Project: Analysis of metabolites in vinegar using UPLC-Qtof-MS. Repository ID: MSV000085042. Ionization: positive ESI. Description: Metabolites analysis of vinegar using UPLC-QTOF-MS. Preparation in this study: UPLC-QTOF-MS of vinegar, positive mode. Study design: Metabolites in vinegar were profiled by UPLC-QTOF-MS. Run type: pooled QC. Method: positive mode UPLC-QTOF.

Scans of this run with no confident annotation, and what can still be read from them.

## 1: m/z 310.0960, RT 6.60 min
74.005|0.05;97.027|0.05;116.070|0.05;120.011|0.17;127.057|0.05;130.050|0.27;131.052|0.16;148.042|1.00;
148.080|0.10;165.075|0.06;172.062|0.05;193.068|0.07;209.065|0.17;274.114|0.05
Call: Fragments with one fitting formula: 116.070 C5H10NO2+.

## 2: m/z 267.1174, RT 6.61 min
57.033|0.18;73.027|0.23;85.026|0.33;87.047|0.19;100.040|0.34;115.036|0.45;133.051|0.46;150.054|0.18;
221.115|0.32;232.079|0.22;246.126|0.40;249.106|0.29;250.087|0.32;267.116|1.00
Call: Losses from the precursor: H2O to 249.106, H2O + NH3 to 232.079. Fragments with one fitting formula: 100.040 C4H6NO2+, 73.027 C3H5O2+, 57.033 C3H5O+.

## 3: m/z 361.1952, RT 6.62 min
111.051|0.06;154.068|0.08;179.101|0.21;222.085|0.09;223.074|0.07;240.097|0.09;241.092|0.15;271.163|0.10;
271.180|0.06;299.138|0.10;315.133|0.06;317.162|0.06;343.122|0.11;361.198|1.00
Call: Unassigned.
